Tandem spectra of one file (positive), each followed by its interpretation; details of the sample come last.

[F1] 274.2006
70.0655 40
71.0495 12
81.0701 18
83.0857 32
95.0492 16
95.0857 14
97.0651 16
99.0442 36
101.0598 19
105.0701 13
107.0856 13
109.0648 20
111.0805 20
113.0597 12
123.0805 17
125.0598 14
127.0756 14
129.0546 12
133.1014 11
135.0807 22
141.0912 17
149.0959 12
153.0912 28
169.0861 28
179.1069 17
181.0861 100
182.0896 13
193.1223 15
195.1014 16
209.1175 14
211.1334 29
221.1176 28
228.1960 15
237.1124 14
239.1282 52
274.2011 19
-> Best ion formula, uncertain: C14H28NO4+. Confidence 0.81. Retention time: 116 s.
Peaks: 274.2011: C14H28NO4+ (precursor) | 228.1960: C13H26NO2+ (loss of CH2O2) | 211.1334: C12H19O3+ (loss of C2H9NO) | 193.1223: C12H17O2+ (loss of C2H11NO2) | 179.1069: C11H15O2+ (loss of C3H13NO2) | 149.0959: C10H13O+ (loss of C4H15NO3) | 141.0912: C8H13O2+ (loss of C6H15NO2) | 135.0807: C9H11O+ (loss of C5H17NO3) | 133.1014: C10H13+ (loss of C4H15NO4) | 129.0546: C6H9O3+ (loss of C8H19NO) | 127.0756: C7H11O2+ (loss of C7H17NO2) | 125.0598: C7H9O2+ (loss of C7H19NO2) | 123.0805: C8H11O+ (loss of C6H17NO3) | 113.0597: C6H9O2+ (loss of C8H19NO2) | 111.0805: C7H11O+ (loss of C7H17NO3) | 109.0648: C7H9O+ (loss of C7H19NO3) | 107.0856: C8H11+ (loss of C6H17NO4) | 105.0701: C8H9+ (loss of C6H19NO4) | 101.0598: C5H9O2+ (loss of C9H19NO2) | 99.0442: C5H7O2+ (loss of C9H21NO2) | 97.0651: C6H9O+ (loss of C8H19NO3) | 95.0857: C7H11+ (loss of C7H17NO4) | 95.0492: C6H7O+ (loss of C8H21NO3) | 83.0857: C6H11+ (loss of C8H17NO4) | 81.0701: C6H9+ (loss of C8H19NO4) | 71.0495: C4H7O+

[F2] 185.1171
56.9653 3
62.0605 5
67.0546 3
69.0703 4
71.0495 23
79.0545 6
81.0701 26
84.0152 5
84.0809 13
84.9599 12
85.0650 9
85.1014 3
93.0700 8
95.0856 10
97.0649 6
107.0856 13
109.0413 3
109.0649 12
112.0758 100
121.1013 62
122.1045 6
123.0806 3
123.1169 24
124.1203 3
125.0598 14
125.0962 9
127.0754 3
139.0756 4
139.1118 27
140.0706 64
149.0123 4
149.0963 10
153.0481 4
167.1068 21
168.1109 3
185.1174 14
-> Mass differences fit H2O to 167.1068, 2 H2O to 149.0963, CH2O2 to 139.1118, CH2O2 + H2O to 121.1013. Low-mass fragments fit 123.1169 C9H15+, 121.1013 C9H13+, 107.0856 C8H11+, 95.0856 C7H11+, 93.0700 C7H9+, 85.0650 C5H9O+, 81.0701 C6H9+, 79.0545 C6H7+, 71.0495 C4H7O+, 62.0605 C2H8NO+. Retention time: 117 s.

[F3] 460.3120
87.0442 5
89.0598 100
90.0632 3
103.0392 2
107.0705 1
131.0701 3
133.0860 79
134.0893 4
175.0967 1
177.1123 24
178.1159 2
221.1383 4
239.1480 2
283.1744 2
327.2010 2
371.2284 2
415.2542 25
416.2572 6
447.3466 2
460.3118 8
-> Tentatively PEG-10EO, CCOCCOCCOCCOCCOCCOCCOCCOCCOCCO (C20H42O10, [M+NH4]+). Class: Organooxygen compounds. Confidence 0.55. Retention time: 115 s.
Peaks: 460.3118: C20H46NO10+ (precursor) | 415.2542: C18H39O10+ (loss of C2H7N) | 221.1383: C10H21O5+ | 177.1123: C8H17O4+ | 133.0860: C6H13O3+ | 89.0598: C4H9O2+ | 87.0442: C4H7O2+
Candidates for C20H42O10 [M+NH4]+, with the chance of each: PEG-10EO, CCOCCOCCOCCOCCOCCOCCOCCOCCOCCO, p=0.55 | not listed, p=0.45

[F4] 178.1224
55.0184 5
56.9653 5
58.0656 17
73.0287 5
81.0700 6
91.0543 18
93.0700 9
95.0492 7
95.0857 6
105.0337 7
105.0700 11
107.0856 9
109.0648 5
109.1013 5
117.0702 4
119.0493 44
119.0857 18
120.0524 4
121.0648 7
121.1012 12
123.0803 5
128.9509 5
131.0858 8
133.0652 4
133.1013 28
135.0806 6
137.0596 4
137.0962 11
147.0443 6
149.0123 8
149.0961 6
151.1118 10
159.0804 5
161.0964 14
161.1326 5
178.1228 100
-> Ion C11H16NO+, likely [M]+ of C11H16NO; structure open. This scan alone may not settle the call. Confidence 0.76. Retention time: 115 s.
Peaks: 178.1228: C11H16NO+ (precursor) | 161.0964: C11H13O+ (loss of NH3) | 151.1118: C10H15O+ (loss of HCN) | 149.0961: C10H13O+ (loss of CH3N) | 137.0962: C9H13O+ (loss of C2H3N) | 135.0806: C9H11O+ (loss of C2H5N) | 133.1013: C10H13+ (loss of CH3NO) | 133.0652: C9H9O+ (loss of C2H7N) | 131.0858: C10H11+ (loss of CH5NO) | 123.0803: C8H11O+ (loss of C3H5N) | 121.1012: C9H13+ (loss of C2H3NO) | 121.0648: C8H9O+ (loss of C3H7N) | 119.0857: C9H11+ (loss of C2H5NO) | 119.0493: C8H7O+ (loss of C3H9N) | 117.0702: C9H9+ (loss of C2H7NO) | 109.1013: C8H13+ (loss of C3H3NO) | 109.0648: C7H9O+ (loss of C4H7N) | 107.0856: C8H11+ (loss of C3H5NO) | 105.0700: C8H9+ (loss of C3H7NO) | 105.0337: C7H5O+ (loss of C4H11N) | 95.0857: C7H11+ (loss of C4H5NO) | 95.0492: C6H7O+ (loss of C5H9N) | 93.0700: C7H9+ (loss of C4H7NO) | 91.0543: C7H7+ (loss of C4H9NO) | 81.0700: C6H9+ (loss of C5H7NO) | 58.0656: C3H8N+ (loss of C8H8O) | 55.0184: C3H3O+ (loss of C8H13N)
Candidates for C11H16NO [M]+, with the chance of each: trimethyl(phenacyl)azanium, C[N+](C)(C)CC(=O)c1ccccc1, p=0.34 | (2-formylphenyl)methyl-trimethylazanium, C[N+](C)(C)Cc1ccccc1C=O, p=0.08 | not listed, p=0.58

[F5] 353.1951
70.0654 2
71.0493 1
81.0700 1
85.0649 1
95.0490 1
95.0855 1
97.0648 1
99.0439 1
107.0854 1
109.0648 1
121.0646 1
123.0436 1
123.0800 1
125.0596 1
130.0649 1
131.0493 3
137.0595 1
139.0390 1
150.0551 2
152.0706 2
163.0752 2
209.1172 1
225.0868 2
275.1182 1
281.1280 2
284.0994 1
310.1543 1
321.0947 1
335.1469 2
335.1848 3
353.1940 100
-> Mass differences fit H2O to 335.1848. Low-mass fragments fit 130.0649 C9H8N+, 107.0854 C8H11+, 95.0855 C7H11+, 81.0700 C6H9+, 71.0493 C4H7O+, 70.0654 C4H8N+. Possible markers: 130.0649 (indole methylene), 70.0654 (proline immonium). Retention time: 114 s.

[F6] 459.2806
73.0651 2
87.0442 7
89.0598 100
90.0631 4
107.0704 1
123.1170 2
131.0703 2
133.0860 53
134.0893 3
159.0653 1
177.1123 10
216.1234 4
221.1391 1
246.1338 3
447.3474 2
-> [M+H]+ of C20H42O11, probably decaethylene glycol, OCCOCCOCCOCCOCCOCCOCCOCCOCCOCCO. Class: Organooxygen compounds. Confidence 0.77. Retention time: 118 s.
Peaks: 177.1123: C8H17O4+ from *CCOCCOCCOCCO | 133.0860: C6H13O3+ from *CCOCCOCCO | 89.0598: C4H9O2+ from *CCOCCO | 87.0442: C4H7O2+
Candidates for C20H42O11 [M+H]+, with the chance of each: decaethylene glycol, OCCOCCOCCOCCOCCOCCOCCOCCOCCOCCO, p=0.77 | not listed, p=0.23

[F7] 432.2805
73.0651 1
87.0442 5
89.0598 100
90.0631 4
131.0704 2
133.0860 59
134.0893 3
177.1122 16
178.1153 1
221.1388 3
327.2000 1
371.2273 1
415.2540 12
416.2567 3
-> [M+NH4]+ of C18H38O10, probably Nonaethylene glycol, OCCOCCOCCOCCOCCOCCOCCOCCOCCO. Class: Organooxygen compounds. Confidence 0.88. Retention time: 114 s.
Peaks: 415.2540: C18H39O10+ (loss of NH3) | 177.1122: C8H17O4+ from *CCOCCOCCOCCO | 133.0860: C6H13O3+ from *CCOCCOCCO | 89.0598: C4H9O2+ from *CCOCCO | 87.0442: C4H7O2+
Candidates for C18H38O10 [M+NH4]+, with the chance of each: Nonaethylene glycol, OCCOCCOCCOCCOCCOCCOCCOCCOCCO, p=0.88 | not listed, p=0.12

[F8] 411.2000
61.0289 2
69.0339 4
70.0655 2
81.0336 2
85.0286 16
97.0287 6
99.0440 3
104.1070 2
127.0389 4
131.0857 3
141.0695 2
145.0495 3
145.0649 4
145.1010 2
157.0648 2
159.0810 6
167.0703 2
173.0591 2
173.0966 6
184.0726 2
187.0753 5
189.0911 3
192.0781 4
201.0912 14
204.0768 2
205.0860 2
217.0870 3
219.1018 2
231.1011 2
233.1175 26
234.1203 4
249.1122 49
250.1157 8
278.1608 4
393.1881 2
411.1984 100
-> Low-mass fragments fit 131.0857 C10H11+, 97.0287 C5H5O2+, 85.0286 C4H5O2+, 69.0339 C4H5O+. Retention time: 119 s.

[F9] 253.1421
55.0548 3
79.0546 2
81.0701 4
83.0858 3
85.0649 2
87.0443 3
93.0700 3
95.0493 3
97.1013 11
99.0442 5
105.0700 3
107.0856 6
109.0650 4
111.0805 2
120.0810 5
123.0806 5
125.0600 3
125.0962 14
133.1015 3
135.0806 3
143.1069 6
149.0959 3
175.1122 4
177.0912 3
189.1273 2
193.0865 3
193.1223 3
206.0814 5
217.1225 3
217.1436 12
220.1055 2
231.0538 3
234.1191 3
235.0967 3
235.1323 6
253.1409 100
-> Formula candidates: C14H21O4+, score 0.82. The first would be C14H20O4 as [M+H]+. Under C14H21O4+: assigned ions: 235.1323 C14H19O3+, 217.1225 C14H17O2+, 193.1223 C12H17O2+, 193.0865 C11H13O3+, 189.1273 C13H17O+, 177.0912 C11H13O2+, 175.1122 C12H15O+, 149.0959 C10H13O+, 143.1069 C8H15O2+, 135.0806 C9H11O+, 133.1015 C10H13+, 125.0962 C8H13O+, 125.0600 C7H9O2+, 123.0806 C8H11O+, 111.0805 C7H11O+, 109.0650 C7H9O+, 107.0856 C8H11+, 105.0700 C8H9+, 99.0442 C5H7O2+, 97.1013 C7H13+, 95.0493 C6H7O+, 93.0700 C7H9+, 87.0443 C4H7O2+, 85.0649 C5H9O+, 83.0858 C6H11+, 81.0701 C6H9+, 79.0546 C6H7+, 55.0548 C4H7+. Mass differences fit H2O to 235.1323, C2H4O2 to 193.1223, CH2O2 + H2O to 189.1273. Retention time: 119 s.

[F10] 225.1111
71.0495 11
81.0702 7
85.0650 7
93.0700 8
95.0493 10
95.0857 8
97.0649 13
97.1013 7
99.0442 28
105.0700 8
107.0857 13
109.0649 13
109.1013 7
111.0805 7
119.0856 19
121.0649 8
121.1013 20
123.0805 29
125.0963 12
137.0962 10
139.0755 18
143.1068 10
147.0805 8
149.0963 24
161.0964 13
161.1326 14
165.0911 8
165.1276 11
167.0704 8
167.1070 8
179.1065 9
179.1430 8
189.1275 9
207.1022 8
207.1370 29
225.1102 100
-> Mass differences fit CH2O2 to 179.1065, C2H4O2 to 165.0911, CH2O2 + H2O to 161.0964, C5H8O4 to 93.0700. Low-mass fragments fit 149.0963 C10H13O+, 121.1013 C9H13+, 119.0856 C9H11+, 109.1013 C8H13+, 107.0857 C8H11+, 105.0700 C8H9+, 97.1013 C7H13+, 95.0857 C7H11+, 93.0700 C7H9+, 85.0650 C5H9O+, 81.0702 C6H9+, 71.0495 C4H7O+. Retention time: 117 s.

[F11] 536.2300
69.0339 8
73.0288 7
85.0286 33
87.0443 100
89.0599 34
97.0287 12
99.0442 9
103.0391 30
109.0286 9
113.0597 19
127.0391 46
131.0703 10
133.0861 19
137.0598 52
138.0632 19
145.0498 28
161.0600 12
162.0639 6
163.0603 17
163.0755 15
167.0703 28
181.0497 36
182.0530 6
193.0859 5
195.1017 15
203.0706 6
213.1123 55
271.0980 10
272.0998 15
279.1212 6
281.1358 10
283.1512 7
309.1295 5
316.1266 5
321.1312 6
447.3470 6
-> Ion C23H38NO13+, likely [M+NH4]+ of C23H34O13; structure open. Confidence 0.85. Retention time: 116 s.
Peaks: 271.0980: C16H15O4+ | 213.1123: C11H17O4+ | 203.0706: C12H11O3+ | 195.1017: C11H15O3+ | 193.0859: C11H13O3+ | 181.0497: C9H9O4+ | 167.0703: C9H11O3+ | 163.0755: C10H11O2+ | 163.0603: C6H11O5+ | 161.0600: C10H9O2+ | 145.0498: C6H9O4+ | 137.0598: C8H9O2+ | 133.0861: C6H13O3+ | 131.0703: C6H11O3+ | 127.0391: C6H7O3+ | 113.0597: C6H9O2+ | 109.0286: C6H5O2+ | 103.0391: C4H7O3+ | 99.0442: C5H7O2+ | 97.0287: C5H5O2+ | 89.0599: C4H9O2+ | 87.0443: C4H7O2+ | 85.0286: C4H5O2+ | 73.0288: C3H5O2+ | 69.0339: C4H5O+

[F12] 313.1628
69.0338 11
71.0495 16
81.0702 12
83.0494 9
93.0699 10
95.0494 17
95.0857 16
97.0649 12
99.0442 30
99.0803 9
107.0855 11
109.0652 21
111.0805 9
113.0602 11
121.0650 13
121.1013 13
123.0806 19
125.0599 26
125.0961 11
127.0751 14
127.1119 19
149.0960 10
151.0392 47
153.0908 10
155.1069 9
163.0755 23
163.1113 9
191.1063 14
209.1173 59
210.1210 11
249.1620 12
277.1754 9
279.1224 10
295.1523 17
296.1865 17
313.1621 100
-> Best ion formula, uncertain: C14H26NaO6+. This scan alone may not settle the call. Confidence 0.63. Retention time: 116 s.
Peaks: 313.1621: C14H26NaO6+ (precursor) | 295.1523: C14H24NaO5+ (loss of H2O) | 209.1173: C12H17O3+ (loss of C2H9NaO3) | 191.1063: C12H15O2+ (loss of C2H11NaO4) | 163.1113: C11H15O+ (loss of C3H11NaO5) | 163.0755: C10H11O2+ (loss of C4H15NaO4) | 155.1069: C9H15O2+ (loss of C5H11NaO4) | 153.0908: C9H13O2+ (loss of C5H13NaO4) | 151.0392: C8H7O3+ (loss of C6H19NaO3) | 149.0960: C10H13O+ (loss of C4H13NaO5) | 127.1119: C8H15O+ (loss of C6H11NaO5) | 127.0751: C7H11O2+ (loss of C7H15NaO4) | 125.0961: C8H13O+ (loss of C6H13NaO5) | 125.0599: C7H9O2+ (loss of C7H17NaO4) | 123.0806: C8H11O+ (loss of C6H15NaO5) | 121.1013: C9H13+ (loss of C5H13NaO6) | 121.0650: C8H9O+ (loss of C6H17NaO5) | 113.0602: C6H9O2+ | 111.0805: C7H11O+ | 109.0652: C7H9O+ | 107.0855: C8H11+ | 99.0803: C6H11O+ | 99.0442: C5H7O2+ | 97.0649: C6H9O+ | 95.0857: C7H11+ | 95.0494: C6H7O+ | 93.0699: C7H9+ | 83.0494: C5H7O+ | 81.0702: C6H9+ | 71.0495: C4H7O+ | 69.0338: C4H5O+

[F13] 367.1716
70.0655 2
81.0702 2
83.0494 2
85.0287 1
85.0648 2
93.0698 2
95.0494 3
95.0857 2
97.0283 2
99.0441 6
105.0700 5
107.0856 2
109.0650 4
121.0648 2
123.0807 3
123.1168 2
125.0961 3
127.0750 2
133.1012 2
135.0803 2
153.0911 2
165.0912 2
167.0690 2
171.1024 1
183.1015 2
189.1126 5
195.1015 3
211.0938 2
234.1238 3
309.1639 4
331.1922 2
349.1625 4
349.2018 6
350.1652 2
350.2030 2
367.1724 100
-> Mass differences fit H2O to 349.1625. Low-mass fragments fit 171.1024 C9H15O3+, 133.1012 C10H13+, 123.1168 C9H15+, 123.0807 C8H11O+, 109.0650 C7H9O+, 107.0856 C8H11+, 105.0700 C8H9+, 95.0857 C7H11+, 95.0494 C6H7O+, 93.0698 C7H9+, 85.0287 C4H5O2+, 83.0494 C5H7O+, 81.0702 C6H9+, 70.0655 C4H8N+. Possible markers: 70.0655 (proline immonium). Retention time: 120 s.

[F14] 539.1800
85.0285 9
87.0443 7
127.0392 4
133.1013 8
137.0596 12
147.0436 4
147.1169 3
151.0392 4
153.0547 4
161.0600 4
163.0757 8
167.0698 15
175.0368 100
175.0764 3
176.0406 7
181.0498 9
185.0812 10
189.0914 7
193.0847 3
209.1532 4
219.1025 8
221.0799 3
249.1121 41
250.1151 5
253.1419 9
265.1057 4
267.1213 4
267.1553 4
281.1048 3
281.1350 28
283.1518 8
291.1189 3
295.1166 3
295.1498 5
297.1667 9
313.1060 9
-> Low-mass fragments fit 133.1013 C10H13+, 87.0443 C4H7O2+, 85.0285 C4H5O2+. Retention time: 118 s.

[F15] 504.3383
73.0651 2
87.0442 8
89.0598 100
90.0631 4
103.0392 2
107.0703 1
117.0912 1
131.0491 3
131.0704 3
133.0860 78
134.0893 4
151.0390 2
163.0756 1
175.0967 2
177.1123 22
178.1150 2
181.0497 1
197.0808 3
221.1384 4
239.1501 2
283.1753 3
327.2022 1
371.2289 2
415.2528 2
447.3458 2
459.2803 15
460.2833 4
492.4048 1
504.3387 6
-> Tentatively CCOCCOCCOCCOCCOCCOCCOCCOCCOCCOCCO (C22H46O11, [M+NH4]+). Class: Organooxygen compounds. Confidence 0.64. Retention time: 118 s.
Peaks: 504.3387: C22H50NO11+ (precursor) | 459.2803: C20H43O11+ (loss of C2H7N) | 221.1384: C10H21O5+ | 177.1123: C8H17O4+ | 133.0860: C6H13O3+ | 89.0598: C4H9O2+ | 87.0442: C4H7O2+
Candidates for C22H46O11 [M+NH4]+, with the chance of each: CCOCCOCCOCCOCCOCCOCCOCCOCCOCCOCCO, p=0.64 | OCCOCCOCCOCCOCCCCOCCOCCOCCOCCOCCO, p=0.03 | not listed, p=0.33

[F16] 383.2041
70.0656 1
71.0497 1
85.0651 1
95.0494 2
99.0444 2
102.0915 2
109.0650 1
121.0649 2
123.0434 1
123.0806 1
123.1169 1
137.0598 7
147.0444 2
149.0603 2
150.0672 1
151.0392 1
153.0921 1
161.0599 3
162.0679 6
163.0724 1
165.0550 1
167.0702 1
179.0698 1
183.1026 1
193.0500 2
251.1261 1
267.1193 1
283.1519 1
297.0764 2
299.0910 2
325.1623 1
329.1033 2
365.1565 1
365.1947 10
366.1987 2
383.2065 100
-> Mass differences fit H2O to 365.1947. Low-mass fragments fit 123.1169 C9H15+, 109.0650 C7H9O+, 102.0915 C5H12NO+, 99.0444 C5H7O2+, 95.0494 C6H7O+, 85.0651 C5H9O+, 71.0497 C4H7O+, 70.0656 C4H8N+. Retention time: 116 s.

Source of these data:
Sample origin: Homo sapiens
MS platform: Q Exactive
Sample: time: day 4; method: C18 reverse phase, positive ESI, Q Exactive; material: arm skin swab; extract: ethanol-water (9:1)
